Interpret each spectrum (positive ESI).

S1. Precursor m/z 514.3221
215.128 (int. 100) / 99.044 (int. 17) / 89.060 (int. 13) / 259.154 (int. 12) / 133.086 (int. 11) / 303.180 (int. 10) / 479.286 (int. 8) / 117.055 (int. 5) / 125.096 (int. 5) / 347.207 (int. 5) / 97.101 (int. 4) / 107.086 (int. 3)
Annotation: C23H48NO11+; most likely C23H44O11 as [M+NH4]+. No structure assigned. RT 6.7 min.
Annotated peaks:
  479.286 C23H43O10+ loss of H2O + NH3
  259.154 C13H23O5+
  215.128 C11H19O4+
  133.086 C6H13O3+
  125.096 C8H13O+
  117.055 C5H9O3+
  99.044 C5H7O2+
  89.060 C4H9O2+

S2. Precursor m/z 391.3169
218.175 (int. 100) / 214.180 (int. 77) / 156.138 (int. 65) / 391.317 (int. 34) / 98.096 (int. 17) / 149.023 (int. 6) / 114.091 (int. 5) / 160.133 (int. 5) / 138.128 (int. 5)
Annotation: Formula candidates: C20H43N2O5+, score 0.88. If C20H43N2O5+: assigned ions: 218.175 C11H24NO3+, 214.180 C12H24NO2+, 160.133 C8H18NO2+, 156.138 C9H18NO+, 138.128 C9H16N+, 114.091 C6H12NO+, 98.096 C6H12N+. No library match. RT 7.2 min.

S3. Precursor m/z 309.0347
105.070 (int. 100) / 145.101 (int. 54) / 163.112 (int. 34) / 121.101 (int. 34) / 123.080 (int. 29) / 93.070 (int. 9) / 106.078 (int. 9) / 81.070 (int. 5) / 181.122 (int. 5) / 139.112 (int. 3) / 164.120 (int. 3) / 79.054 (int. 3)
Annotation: Fragments with one fitting formula: 105.070 C8H9+, 93.070 C7H9+, 81.070 C6H9+. No confident formula. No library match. RT 6.4 min.

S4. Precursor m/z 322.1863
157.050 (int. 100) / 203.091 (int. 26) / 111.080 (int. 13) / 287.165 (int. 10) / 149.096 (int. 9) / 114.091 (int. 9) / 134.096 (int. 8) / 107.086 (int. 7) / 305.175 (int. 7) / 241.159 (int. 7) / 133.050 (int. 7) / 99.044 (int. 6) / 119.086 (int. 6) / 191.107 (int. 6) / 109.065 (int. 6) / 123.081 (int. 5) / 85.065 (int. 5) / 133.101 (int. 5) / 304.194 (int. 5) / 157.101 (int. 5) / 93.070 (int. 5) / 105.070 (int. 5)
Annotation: C14H28NO7+; most likely C14H24O7 as [M+NH4]+. No structure assigned. RT 7.0 min.
Annotated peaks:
  203.091 C9H15O5+
  191.107 C12H15O2+
  157.101 C12H13+
  157.050 C7H9O4+
  149.096 C10H13O+
  133.101 C10H13+
  133.050 C5H9O4+
  123.081 C8H11O+
  119.086 C9H11+
  111.080 C7H11O+
  109.065 C7H9O+
  107.086 C8H11+
  105.070 C8H9+
  99.044 C5H7O2+
  93.070 C7H9+
  85.065 C5H9O+

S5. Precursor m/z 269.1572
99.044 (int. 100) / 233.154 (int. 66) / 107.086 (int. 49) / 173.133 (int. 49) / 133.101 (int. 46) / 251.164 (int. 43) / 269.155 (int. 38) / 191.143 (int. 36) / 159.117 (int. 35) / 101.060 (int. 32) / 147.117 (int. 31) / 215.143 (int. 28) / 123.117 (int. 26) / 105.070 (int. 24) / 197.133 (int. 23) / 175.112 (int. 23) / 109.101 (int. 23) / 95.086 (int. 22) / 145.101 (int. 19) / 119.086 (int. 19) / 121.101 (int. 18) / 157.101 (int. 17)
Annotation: Formula candidates: C15H25O2S+, score 0.60. If C15H25O2S+: fragment formulas: 233.154 C15H21O2+, 215.143 C15H19O+, 197.133 C15H17+, 191.143 C13H19O+, 175.112 C12H15O+, 173.133 C13H17+, 159.117 C12H15+, 157.101 C12H13+, 147.117 C11H15+, 145.101 C11H13+, 133.101 C10H13+, 123.117 C9H15+, 121.101 C9H13+, 119.086 C9H11+, 109.101 C8H13+, 107.086 C8H11+, 105.070 C8H9+, 101.060 C5H9O2+, 99.044 C5H7O2+, 95.086 C7H11+. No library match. RT 7.2 min.

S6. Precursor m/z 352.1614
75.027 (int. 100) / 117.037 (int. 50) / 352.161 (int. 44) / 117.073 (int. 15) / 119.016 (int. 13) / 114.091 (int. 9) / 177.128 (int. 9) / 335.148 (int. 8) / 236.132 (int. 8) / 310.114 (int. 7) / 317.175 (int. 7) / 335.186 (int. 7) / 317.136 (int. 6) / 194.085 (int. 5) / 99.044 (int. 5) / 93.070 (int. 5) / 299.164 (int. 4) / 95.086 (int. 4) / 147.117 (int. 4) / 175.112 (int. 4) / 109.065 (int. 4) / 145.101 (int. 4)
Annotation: Fragments with one fitting formula: 114.091 C6H12NO+, 99.044 C5H7O2+. Formula candidates: C15H30NO4S2+, score 0.25. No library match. RT 6.6 min.

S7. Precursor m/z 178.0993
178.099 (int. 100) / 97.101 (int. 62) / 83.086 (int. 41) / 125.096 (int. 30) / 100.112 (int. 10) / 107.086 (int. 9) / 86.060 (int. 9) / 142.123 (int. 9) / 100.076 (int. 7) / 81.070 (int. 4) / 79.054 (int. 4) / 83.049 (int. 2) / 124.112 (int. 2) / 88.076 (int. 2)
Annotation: Tentatively 8-chlorooctanamide, NC(=O)CCCCCCCCl (C8H16ClNO, [M+H]+). RT 6.7 min.
Possible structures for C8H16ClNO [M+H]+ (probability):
  8-chlorooctanamide, NC(=O)CCCCCCCCl: 64%
  something else: 36%
Annotated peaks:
  178.099 precursor
  142.123 C8H16NO+ loss of HCl
  100.112 C6H14N+ loss of C2H3ClO
  100.076 C5H10NO+ loss of C3H7Cl
  97.101 C7H13+ loss of CH4ClNO
  86.060 C4H8NO+ loss of C4H9Cl
  83.086 C6H11+ loss of C2H6ClNO
  81.070 C6H9+ loss of C2H8ClNO
  79.054 C6H7+ loss of C2H10ClNO

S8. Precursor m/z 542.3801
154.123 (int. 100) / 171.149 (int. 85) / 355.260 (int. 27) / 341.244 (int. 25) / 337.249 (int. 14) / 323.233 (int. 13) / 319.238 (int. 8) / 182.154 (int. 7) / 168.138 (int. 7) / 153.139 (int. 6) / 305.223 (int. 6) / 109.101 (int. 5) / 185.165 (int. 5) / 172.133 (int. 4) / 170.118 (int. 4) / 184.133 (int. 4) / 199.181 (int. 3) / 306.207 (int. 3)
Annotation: Ion formula probably C28H52N3O7+. RT 7.1 min.
Annotated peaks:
  355.260 C19H35N2O4+
  341.244 C18H33N2O4+
  337.249 C19H33N2O3+
  323.233 C18H31N2O3+
  319.238 C19H31N2O2+
  305.223 C18H29N2O2+
  185.165 C10H21N2O+
  182.154 C11H20NO+
  172.133 C9H18NO2+
  171.149 C9H19N2O+
  170.118 C9H16NO2+
  168.138 C10H18NO+
  154.123 C9H16NO+
  153.139 C9H17N2+
  109.101 C8H13+

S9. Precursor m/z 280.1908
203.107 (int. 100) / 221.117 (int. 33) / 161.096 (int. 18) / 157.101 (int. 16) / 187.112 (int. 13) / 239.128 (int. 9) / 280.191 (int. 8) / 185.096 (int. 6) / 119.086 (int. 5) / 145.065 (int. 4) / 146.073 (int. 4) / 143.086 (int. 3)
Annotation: C16H26NO3+; most likely C16H22O3 as [M+NH4]+. No structure assigned. RT 7.2 min.
Annotated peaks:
  280.191 precursor
  221.117 C13H17O3+ loss of C3H9N
  203.107 C13H15O2+ loss of C3H11NO
  187.112 C13H15O+ loss of C3H11NO2
  185.096 C13H13O+ loss of C3H13NO2
  161.096 C11H13O+
  145.065 C10H9O+
  119.086 C9H11+

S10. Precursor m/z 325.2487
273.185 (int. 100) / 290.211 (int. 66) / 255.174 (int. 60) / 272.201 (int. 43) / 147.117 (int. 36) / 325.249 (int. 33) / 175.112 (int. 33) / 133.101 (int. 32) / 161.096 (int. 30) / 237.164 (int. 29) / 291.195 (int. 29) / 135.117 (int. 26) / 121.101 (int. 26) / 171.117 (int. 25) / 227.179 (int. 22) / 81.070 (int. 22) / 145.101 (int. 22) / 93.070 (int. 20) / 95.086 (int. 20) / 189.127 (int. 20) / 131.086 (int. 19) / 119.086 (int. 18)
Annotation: C18H33N2O3+; most likely C18H32N2O3 as [M+H]+. No structure assigned. A better scan would help confirm this. RT 7.0 min.
Annotated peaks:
  325.249 precursor
  290.211 C18H28NO2+ loss of H2O + NH3
  272.201 C18H26NO+ loss of 2 H2O + NH3
  227.179 C17H23+ loss of CH10N2O3
  175.112 C12H15O+
  171.117 C13H15+
  161.096 C11H13O+
  147.117 C11H15+
  145.101 C11H13+
  135.117 C10H15+
  133.101 C10H13+
  131.086 C10H11+
  121.101 C9H13+
  119.086 C9H11+
  95.086 C7H11+
  93.070 C7H9+
  81.070 C6H9+

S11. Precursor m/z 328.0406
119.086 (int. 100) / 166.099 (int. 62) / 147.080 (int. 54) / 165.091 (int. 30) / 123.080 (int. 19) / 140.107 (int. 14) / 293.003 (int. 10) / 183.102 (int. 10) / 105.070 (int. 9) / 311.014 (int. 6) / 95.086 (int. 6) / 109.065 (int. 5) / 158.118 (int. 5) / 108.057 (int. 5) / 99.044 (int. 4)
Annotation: Precursor loses H2O + NH3 to 293.003. Fragments with one fitting formula: 123.080 C8H11O+, 119.086 C9H11+, 109.065 C7H9O+, 105.070 C8H9+, 95.086 C7H11+. Formula candidates: C14H15ClNO4S+, score 0.42. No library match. RT 7.0 min.

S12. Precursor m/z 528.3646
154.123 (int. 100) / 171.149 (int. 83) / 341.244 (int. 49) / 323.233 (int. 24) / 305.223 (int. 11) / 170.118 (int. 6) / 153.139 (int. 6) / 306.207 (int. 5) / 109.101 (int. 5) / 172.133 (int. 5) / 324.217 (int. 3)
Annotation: C27H50N3O7+; most likely C27H49N3O7 as [M+H]+. No structure assigned. A better scan would help confirm this. RT 6.7 min.
Annotated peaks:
  341.244 C18H33N2O4+
  323.233 C18H31N2O3+
  306.207 C18H28NO3+
  305.223 C18H29N2O2+
  172.133 C9H18NO2+
  171.149 C9H19N2O+
  170.118 C9H16NO2+
  154.123 C9H16NO+
  153.139 C9H17N2+
  109.101 C8H13+

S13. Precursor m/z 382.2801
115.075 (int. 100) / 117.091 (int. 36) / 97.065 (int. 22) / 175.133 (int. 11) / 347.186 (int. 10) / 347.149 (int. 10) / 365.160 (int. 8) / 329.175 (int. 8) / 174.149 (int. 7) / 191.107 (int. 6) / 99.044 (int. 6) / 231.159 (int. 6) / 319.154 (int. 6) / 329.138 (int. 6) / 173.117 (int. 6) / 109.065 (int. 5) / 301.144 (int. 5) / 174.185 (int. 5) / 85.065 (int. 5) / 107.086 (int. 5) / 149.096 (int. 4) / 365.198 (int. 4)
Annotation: C18H40NO7+; most likely C18H36O7 as [M+NH4]+. No structure assigned. A better scan would help confirm this. RT 6.5 min.
Annotated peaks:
  191.107 C12H15O2+
  175.133 C9H19O3+
  174.185 C10H24NO+
  174.149 C9H20NO2+
  173.117 C9H17O3+
  149.096 C10H13O+
  117.091 C6H13O2+
  115.075 C6H11O2+
  109.065 C7H9O+
  107.086 C8H11+
  99.044 C5H7O2+
  97.065 C6H9O+
  85.065 C5H9O+

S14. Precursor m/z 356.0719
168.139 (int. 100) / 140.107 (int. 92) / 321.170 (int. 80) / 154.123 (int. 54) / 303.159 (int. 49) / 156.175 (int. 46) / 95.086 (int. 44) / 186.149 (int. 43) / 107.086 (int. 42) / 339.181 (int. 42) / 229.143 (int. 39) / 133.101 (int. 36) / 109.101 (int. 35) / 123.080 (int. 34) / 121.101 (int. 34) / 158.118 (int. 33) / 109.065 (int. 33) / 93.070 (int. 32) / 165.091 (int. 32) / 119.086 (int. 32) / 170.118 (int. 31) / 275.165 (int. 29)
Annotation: Fragments with one fitting formula: 154.123 C9H16NO+, 140.107 C8H14NO+, 133.101 C10H13+, 123.080 C8H11O+, 121.101 C9H13+, 119.086 C9H11+, 109.101 C8H13+, 109.065 C7H9O+, 107.086 C8H11+, 95.086 C7H11+, 93.070 C7H9+. No confident formula. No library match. RT 7.0 min.

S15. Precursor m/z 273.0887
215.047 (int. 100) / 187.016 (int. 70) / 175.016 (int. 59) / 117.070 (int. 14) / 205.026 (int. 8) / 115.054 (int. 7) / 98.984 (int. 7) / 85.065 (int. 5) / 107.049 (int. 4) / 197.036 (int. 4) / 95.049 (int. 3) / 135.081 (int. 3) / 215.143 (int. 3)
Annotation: Ion formula probably C12H18O5P+. RT 7.2 min.
Annotated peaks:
  215.047 C9H12O4P+ loss of C3H6O
  205.026 C7H10O5P+ loss of C5H8
  187.016 C7H8O4P+ loss of C5H10O
  175.016 C6H8O4P+ loss of C6H10O
  117.070 C9H9+
  115.054 C9H7+
  107.049 C7H7O+
  98.984 H4O4P+
  85.065 C5H9O+

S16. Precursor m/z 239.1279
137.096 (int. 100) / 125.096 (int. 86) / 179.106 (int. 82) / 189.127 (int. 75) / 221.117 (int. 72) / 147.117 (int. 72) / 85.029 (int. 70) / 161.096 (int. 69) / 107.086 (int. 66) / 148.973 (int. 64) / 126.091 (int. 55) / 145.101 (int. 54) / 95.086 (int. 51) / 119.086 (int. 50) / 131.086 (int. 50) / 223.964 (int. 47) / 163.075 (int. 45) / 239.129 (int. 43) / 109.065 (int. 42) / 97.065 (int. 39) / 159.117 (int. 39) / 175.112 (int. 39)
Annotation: C13H19O4+; most likely C13H18O4 as [M+H]+. No structure assigned. RT 6.3 min.
Annotated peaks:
  239.129 precursor
  221.117 C13H17O3+ loss of H2O
  179.106 C11H15O2+ loss of C2H4O2
  175.112 C12H15O+ loss of CH2O2 + H2O
  163.075 C10H11O2+ loss of C3H8O2
  161.096 C11H13O+ loss of C2H6O3
  159.117 C12H15+ loss of CH4O4
  147.117 C11H15+ loss of C2H4O4
  145.101 C11H13+ loss of C2H6O4
  137.096 C9H13O+
  131.086 C10H11+
  125.096 C8H13O+
  119.086 C9H11+
  109.065 C7H9O+
  107.086 C8H11+
  97.065 C6H9O+
  95.086 C7H11+
  85.029 C4H5O2+

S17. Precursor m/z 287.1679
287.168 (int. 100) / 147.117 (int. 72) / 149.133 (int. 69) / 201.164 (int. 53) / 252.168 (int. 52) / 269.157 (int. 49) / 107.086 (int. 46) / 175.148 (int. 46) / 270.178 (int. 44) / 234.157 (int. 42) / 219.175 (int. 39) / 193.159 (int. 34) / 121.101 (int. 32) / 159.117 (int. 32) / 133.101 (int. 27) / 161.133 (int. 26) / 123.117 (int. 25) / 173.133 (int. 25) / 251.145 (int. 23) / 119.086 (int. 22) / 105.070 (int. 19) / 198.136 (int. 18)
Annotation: Ion formula probably C15H27O3S+. This ion alone may not settle the call. RT 7.2 min.
Annotated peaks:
  287.168 precursor
  269.157 C15H25O2S+ loss of H2O
  219.175 C15H23O+ loss of H4O2S
  201.164 C15H21+ loss of H6O3S
  193.159 C13H21O+ loss of C2H6O2S
  175.148 C13H19+
  173.133 C13H17+
  161.133 C12H17+
  159.117 C12H15+
  149.133 C11H17+
  147.117 C11H15+
  133.101 C10H13+
  123.117 C9H15+
  121.101 C9H13+
  119.086 C9H11+
  107.086 C8H11+
  105.070 C8H9+

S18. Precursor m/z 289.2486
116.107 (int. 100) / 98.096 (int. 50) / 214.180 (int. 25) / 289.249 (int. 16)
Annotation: C15H33N2O3+; most likely C15H32N2O3 as [M+H]+. No structure assigned. RT 6.7 min.
Annotated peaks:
  289.249 precursor
  214.180 C12H24NO2+ loss of C3H9NO
  116.107 C6H14NO+
  98.096 C6H12N+

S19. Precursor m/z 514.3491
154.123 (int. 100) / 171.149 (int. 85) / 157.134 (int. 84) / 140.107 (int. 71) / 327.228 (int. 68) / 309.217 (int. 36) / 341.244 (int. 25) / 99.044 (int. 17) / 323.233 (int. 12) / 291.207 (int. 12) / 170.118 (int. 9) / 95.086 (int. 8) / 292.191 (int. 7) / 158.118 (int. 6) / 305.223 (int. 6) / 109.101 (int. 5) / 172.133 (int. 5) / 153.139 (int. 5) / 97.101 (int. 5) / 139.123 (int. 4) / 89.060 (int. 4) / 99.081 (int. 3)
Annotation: Ion formula probably C26H48N3O7+. RT 6.3 min.
Annotated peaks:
  341.244 C18H33N2O4+
  327.228 C17H31N2O4+
  323.233 C18H31N2O3+
  309.217 C17H29N2O3+
  305.223 C18H29N2O2+
  292.191 C17H26NO3+
  291.207 C17H27N2O2+
  172.133 C9H18NO2+
  171.149 C9H19N2O+
  170.118 C9H16NO2+
  158.118 C8H16NO2+
  157.134 C8H17N2O+
  154.123 C9H16NO+
  153.139 C9H17N2+
  140.107 C8H14NO+
  139.123 C8H15N2+
  109.101 C8H13+
  99.044 C5H7O2+
  97.101 C7H13+
  95.086 C7H11+

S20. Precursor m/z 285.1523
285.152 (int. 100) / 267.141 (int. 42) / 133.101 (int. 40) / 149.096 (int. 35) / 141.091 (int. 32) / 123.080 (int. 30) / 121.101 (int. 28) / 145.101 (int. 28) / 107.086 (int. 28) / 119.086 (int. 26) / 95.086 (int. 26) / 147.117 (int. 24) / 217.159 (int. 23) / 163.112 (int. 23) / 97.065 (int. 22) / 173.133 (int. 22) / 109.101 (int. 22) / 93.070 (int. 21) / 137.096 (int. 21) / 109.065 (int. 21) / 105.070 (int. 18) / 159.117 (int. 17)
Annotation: C15H25O3S+; most likely C15H24O3S as [M+H]+. No structure assigned. A better scan would help confirm this. RT 6.6 min.
Annotated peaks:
  285.152 precursor
  267.141 C15H23O2S+ loss of H2O
  217.159 C15H21O+ loss of H4O2S
  173.133 C13H17+
  163.112 C11H15O+
  159.117 C12H15+
  149.096 C10H13O+
  147.117 C11H15+
  145.101 C11H13+
  141.091 C8H13O2+
  137.096 C9H13O+
  133.101 C10H13+
  123.080 C8H11O+
  121.101 C9H13+
  119.086 C9H11+
  109.101 C8H13+
  109.065 C7H9O+
  107.086 C8H11+
  105.070 C8H9+
  97.065 C6H9O+
  95.086 C7H11+
  93.070 C7H9+

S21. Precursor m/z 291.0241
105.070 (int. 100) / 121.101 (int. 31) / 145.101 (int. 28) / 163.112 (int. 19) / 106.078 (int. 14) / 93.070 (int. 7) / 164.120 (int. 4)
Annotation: No confident formula. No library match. RT 6.4 min.

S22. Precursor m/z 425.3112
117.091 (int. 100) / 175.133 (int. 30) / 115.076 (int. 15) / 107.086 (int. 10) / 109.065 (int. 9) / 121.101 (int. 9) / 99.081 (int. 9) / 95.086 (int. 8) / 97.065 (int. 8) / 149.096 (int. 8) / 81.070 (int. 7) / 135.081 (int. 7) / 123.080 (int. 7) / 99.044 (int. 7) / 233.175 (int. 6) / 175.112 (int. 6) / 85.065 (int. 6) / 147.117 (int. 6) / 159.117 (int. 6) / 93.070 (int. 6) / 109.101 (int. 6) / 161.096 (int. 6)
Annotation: [M+H]+ of C21H44O8; probably PPG (7), CC(O)COC(C)COC(C)COC(C)COC(C)COC(C)COC(C)CO or a near isomer. RT 7.2 min.
Possible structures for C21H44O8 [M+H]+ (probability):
  PPG (7), CC(O)COC(C)COC(C)COC(C)COC(C)COC(C)COC(C)CO: 33%
  OCCCOCCCOCCCOCCCOCCCOCCCOCCCO: 5%
  CC(O)COCC(C)OCC(C)OCC(C)OCC(C)OCC(C)OCC(C)O: 4%
  something else: 58%
Annotated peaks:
  233.175 C12H25O4+
  175.133 C9H19O3+
  175.112 C12H15O+
  161.096 C11H13O+
  159.117 C12H15+
  149.096 C10H13O+
  147.117 C11H15+
  135.081 C9H11O+
  123.080 C8H11O+
  121.101 C9H13+
  117.091 C6H13O2+
  115.076 C6H11O2+
  109.101 C8H13+
  109.065 C7H9O+
  107.086 C8H11+
  99.081 C6H11O+
  99.044 C5H7O2+
  97.065 C6H9O+
  95.086 C7H11+
  93.070 C7H9+
  85.065 C5H9O+
  81.070 C6H9+

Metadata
Source given for the study: environmental samples
MS platform: Q Exactive
Study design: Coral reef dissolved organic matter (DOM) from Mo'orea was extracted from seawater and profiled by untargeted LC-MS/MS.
Material: seawater DOM (PPL extract)
Method: Q Exactive LC-MS/MS, PPL extract
Setting: coral reef, Mo'orea
Dataset: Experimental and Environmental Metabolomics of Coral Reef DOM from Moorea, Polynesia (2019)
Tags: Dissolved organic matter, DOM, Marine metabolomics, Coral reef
